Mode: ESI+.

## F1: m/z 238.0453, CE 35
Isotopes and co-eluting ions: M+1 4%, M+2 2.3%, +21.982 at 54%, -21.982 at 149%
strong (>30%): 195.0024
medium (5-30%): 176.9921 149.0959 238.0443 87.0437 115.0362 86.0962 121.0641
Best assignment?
Likely glycerol-3-phosphoethanolamine, NCCOP(=O)(O)OCC(O)CO (C5H14NO6P, [M+Na]+). Class: Glycerophospholipids. Confidence 0.78. Eluted at 8.7 min.
Ranked candidates for C5H14NO6P [M+Na]+: glycerol-3-phosphoethanolamine, NCCOP(=O)(O)OCC(O)CO, p=78%; not listed, p=22%
Peak formulas, by exact mass: 238.0443 precursor; 195.0024 C3H9NaO6P+ (loss of C2H5N); 176.9921 C3H7NaO5P+ (loss of C2H7NO); 115.0362 C3H8NaO3+; 87.0437 C4H7O2+; 86.0962 C5H12N+

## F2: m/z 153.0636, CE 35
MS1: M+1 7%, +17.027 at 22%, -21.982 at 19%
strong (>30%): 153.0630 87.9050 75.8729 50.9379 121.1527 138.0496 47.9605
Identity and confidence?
Composition C5H10N2NaO2+; not identified further. Possibly formed in the source. Much of the strong signal is not assigned to this ion. Eluted at 8.7 min.

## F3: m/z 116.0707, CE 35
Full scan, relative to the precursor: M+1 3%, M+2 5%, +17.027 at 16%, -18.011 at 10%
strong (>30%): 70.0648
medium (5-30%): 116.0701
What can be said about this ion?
Likely formula C5H9NO2 ([M+H]+, ion C5H10NO2+). Class: Carboxylic acids and derivatives. Confidence 0.77. Eluted at 8.7 min.
Ranked candidates for C5H9NO2 [M+H]+: Proline, O=C(O)C1CCCN1, p=32%; not listed, p=68%
Peak formulas, by exact mass: 116.0701 precursor; 70.0648 C4H8N+ (loss of CH2O2)

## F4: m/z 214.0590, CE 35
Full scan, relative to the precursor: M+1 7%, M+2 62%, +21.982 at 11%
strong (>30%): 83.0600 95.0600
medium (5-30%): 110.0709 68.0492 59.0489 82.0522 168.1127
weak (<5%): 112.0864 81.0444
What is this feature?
Likely Citrulline, NC(=O)NCCCC(N)C(=O)O (C6H13N3O3, [M+K]+). Class: Carboxylic acids and derivatives. This ion alone may not settle the call. Confidence 0.88. Eluted at 8.7 min.
Peak formulas, by exact mass: 112.0864 C5H10N3+; 110.0709 C5H8N3+; 95.0600 C5H7N2+; 83.0600 C4H7N2+; 81.0444 C4H5N2+; 68.0492 C4H6N+; 59.0489 C3H7O+

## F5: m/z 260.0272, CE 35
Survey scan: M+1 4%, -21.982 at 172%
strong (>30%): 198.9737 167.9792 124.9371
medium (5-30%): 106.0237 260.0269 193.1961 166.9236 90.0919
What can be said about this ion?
Likely inorganic or metal-containing ion. Confidence 0.80. Eluted at 8.7 min.

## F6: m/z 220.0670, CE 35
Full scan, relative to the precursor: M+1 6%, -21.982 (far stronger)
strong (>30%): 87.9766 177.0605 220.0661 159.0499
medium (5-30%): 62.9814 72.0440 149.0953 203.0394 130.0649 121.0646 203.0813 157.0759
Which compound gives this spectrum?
Mass differences fit NH3 to 203.0394, HNCO to 177.0605. Low-mass fragments fit 157.0759 C10H9N2+, 72.0440 C3H6NO+. Eluted at 8.7 min.

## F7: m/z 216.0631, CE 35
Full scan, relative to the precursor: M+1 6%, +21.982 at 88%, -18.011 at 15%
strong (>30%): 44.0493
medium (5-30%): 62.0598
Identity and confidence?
Likely glycerol-3-phosphoethanolamine, NCCOP(=O)(O)OCC(O)CO (C5H14NO6P, [M+H]+). Confidence 0.77. Eluted at 8.7 min.
Ranked candidates for C5H14NO6P [M+H]+: glycerol-3-phosphoethanolamine, NCCOP(=O)(O)OCC(O)CO, p=77%; not listed, p=23%
Peak formulas, by exact mass: 62.0598 C2H8NO+; 44.0493 C2H6N+

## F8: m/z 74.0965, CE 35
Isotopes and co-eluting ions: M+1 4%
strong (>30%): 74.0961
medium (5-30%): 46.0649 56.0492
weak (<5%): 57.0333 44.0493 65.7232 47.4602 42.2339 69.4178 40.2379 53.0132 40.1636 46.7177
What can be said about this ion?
Composition C4H12N+; not identified further. Eluted at 8.7 min.

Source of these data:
Source: Homo sapiens
Acquired on: Thermo Orbitrap Fusion Lumos Tribrid
Run details: clinical group: leukemia, short-term responder to CD19 CAR T therapy; method: HILIC positive; material: bone marrow serum; time: day 28 after CAR T infusion; treatment: CD19 CAR T cell therapy; outcome: Short term responders
Title: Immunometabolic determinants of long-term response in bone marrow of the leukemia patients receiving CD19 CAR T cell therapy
